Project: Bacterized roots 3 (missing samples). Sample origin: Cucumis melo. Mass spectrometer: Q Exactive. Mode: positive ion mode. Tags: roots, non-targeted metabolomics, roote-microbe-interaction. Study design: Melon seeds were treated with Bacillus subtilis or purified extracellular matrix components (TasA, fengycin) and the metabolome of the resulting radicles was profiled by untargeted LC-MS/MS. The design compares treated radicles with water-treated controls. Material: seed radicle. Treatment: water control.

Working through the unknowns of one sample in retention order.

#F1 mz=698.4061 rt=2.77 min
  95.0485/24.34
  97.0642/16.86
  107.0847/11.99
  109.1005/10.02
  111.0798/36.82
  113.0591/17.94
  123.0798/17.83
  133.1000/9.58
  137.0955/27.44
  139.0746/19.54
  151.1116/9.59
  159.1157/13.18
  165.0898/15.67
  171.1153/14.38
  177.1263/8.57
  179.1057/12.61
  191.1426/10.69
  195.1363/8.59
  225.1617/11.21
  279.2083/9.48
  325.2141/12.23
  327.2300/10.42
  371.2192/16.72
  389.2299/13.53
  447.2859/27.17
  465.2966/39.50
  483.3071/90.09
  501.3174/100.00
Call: Tentatively CC(C)(O)C=CC(=O)C(C)(O)C1C(O)CC2(C)C3CC=C4C(CC(OC5OC(CO)C(O)C(O)C5O)C(O)C4(C)C)C3(C)C(=O)CC12C or a related isomer (C36H56O12, [M+NH4]+).

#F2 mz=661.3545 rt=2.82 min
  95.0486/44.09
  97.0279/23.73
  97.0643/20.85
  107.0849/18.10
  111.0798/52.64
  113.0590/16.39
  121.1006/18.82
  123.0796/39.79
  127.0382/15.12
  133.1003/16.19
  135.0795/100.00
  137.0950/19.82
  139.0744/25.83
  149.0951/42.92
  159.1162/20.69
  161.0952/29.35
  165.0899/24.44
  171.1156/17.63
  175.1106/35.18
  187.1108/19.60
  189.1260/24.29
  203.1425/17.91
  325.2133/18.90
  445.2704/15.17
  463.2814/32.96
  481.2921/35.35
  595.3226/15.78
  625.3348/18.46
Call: Precursor loses 2 H2O to 625.3348, C6H12O6 to 481.2921. Likely formula C36H52O11 ([M+H]+, ion C36H53O11+). Likely class: Steroids and steroid derivatives.

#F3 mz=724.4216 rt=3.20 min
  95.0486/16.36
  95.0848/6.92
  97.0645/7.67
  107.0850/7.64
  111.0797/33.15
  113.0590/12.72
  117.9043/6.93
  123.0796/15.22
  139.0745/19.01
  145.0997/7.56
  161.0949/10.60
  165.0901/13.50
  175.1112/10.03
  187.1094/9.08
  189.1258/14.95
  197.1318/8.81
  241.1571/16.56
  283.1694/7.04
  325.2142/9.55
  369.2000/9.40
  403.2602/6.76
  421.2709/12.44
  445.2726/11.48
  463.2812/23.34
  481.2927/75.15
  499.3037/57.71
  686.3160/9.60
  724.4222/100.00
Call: Fragments: 499.3037 C30H43O6+, 241.1571 C17H21O+, 139.0745 C8H11O2+, 111.0797 C7H11O+. Best ion formula, uncertain: C38H62NO12+.

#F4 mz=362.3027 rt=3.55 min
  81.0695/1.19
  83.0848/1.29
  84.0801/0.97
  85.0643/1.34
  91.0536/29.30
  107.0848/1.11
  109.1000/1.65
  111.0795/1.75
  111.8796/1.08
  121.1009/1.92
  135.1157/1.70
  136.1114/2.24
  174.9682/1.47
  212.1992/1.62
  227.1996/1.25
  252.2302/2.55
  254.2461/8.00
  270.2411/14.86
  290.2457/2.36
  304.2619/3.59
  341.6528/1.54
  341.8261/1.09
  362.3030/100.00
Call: Main product ions: 270.2411 C16H32NO2+, 91.0536 C7H7+. Likely formula C23H40NO2 ([M]+, ion C23H40NO2+). Likely class: Benzene and substituted derivatives.

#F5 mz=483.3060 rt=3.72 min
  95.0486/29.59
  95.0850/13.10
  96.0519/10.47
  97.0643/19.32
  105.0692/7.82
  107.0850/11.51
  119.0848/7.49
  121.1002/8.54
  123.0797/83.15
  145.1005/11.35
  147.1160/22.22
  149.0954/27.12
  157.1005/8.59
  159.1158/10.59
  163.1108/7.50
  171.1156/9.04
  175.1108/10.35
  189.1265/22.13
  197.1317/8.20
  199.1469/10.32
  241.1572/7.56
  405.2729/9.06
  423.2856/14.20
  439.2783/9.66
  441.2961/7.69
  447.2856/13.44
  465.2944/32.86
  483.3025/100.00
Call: Precursor loses H2O to 465.2944, 2 H2O to 447.2856, C2H4O2 to 423.2856. Small ions: 149.0954 C10H13O+, 147.1160 C11H15+, 123.0797 C8H11O+, 97.0643 C6H9O+, 95.0486 C6H7O+. Tentative formulas, best first: C23H48O8P+ (96% of fragment height); C28H44NaO5+ (96% of fragment height). Top candidate: [M+H]+ of C23H47O8P.

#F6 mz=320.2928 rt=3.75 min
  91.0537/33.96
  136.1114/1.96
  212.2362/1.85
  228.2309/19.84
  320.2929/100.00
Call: Likely formula C21H38NO ([M]+, ion C21H38NO+).
Candidates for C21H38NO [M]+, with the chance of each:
  benzyl-(12-hydroxydodecyl)-dimethylazanium, C[N+](C)(CCCCCCCCCCCCO)Cc1ccccc1, p=0.30
  benzyl-(2-hydroxydodecyl)-dimethylazanium, CCCCCCCCCCC(O)C[N+](C)(C)Cc1ccccc1, p=0.12
  benzyl-(11-hydroxydodecyl)-dimethylazanium, CC(O)CCCCCCCCCC[N+](C)(C)Cc1ccccc1, p=0.10
  not listed, p=0.48

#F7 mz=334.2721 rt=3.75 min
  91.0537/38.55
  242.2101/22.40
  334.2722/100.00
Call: Likely formula C21H36NO2 ([M]+, ion C21H36NO2+).
Candidates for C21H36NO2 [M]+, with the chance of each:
  C[N+](C)(CCCCCCCCCCCC(=O)O)Cc1ccccc1 (in silico), p=0.23
  not listed, p=0.77

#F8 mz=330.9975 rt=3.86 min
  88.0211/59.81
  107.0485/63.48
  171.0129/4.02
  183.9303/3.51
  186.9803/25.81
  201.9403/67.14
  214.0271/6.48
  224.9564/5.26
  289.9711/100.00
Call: Small ions: 107.0485 C7H7O+. Tentative formulas, best first: C12H8N2NaO6S+ (86% of fragment height).

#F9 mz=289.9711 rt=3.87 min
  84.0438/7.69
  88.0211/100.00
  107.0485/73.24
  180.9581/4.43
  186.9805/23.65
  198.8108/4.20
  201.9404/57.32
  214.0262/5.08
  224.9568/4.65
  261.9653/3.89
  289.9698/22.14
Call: Small ions: 84.0438 C4H6NO+.

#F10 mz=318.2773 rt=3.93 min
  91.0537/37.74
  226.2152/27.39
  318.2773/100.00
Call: Fragments: 226.2152 C14H28NO+, 91.0537 C7H7+. Likely formula C21H36NO ([M]+, ion C21H36NO+). Likely class: Benzene and substituted derivatives.
Candidates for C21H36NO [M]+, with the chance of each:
  CC(=O)CCCCCCCCCC[N+](C)(C)Cc1ccccc1 (in silico), p=0.21
  not listed, p=0.79

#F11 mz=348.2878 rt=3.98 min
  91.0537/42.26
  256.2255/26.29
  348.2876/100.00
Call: Fragment formulas: 256.2255 C15H30NO2+, 91.0537 C7H7+. Likely formula C22H38NO2 ([M]+, ion C22H38NO2+). Likely class: Benzene and substituted derivatives.
Candidates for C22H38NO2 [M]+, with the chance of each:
  C[N+](C)(CCCCCCCCCCCCC(=O)O)Cc1ccccc1 (in silico), p=0.16
  Benzyl-(1-methoxycarbonyl-undecyl)-dimethyl-ammonium, CCCCCCCCCCC(C(=O)OC)[N+](C)(C)Cc1ccccc1, p=0.07
  not listed, p=0.77

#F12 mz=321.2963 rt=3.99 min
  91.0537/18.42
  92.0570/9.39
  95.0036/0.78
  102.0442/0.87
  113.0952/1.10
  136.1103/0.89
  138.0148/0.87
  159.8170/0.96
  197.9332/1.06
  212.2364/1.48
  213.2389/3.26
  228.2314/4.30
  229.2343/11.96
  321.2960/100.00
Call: Small ions: 113.0952 C7H13O+, 91.0537 C7H7+.

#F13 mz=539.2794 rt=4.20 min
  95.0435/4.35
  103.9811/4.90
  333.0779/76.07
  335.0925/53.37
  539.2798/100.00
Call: Best ion formula, uncertain: C26H44NaO10+. Likely class: Prenol lipids.

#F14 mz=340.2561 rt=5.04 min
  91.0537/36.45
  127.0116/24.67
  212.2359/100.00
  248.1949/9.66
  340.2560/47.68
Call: Small ions: 91.0537 C7H7+. Tentative formulas, best first: C18H34N3O3+ (69% of fragment height).

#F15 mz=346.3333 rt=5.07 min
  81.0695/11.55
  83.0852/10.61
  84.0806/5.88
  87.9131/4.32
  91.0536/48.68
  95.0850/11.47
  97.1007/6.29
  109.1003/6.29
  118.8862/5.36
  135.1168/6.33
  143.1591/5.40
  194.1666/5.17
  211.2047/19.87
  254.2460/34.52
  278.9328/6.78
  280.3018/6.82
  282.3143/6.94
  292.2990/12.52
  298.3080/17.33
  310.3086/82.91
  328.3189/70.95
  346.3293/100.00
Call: Small ions: 97.1007 C7H13+, 95.0850 C7H11+, 91.0536 C7H7+, 83.0852 C6H11+, 81.0695 C6H9+.
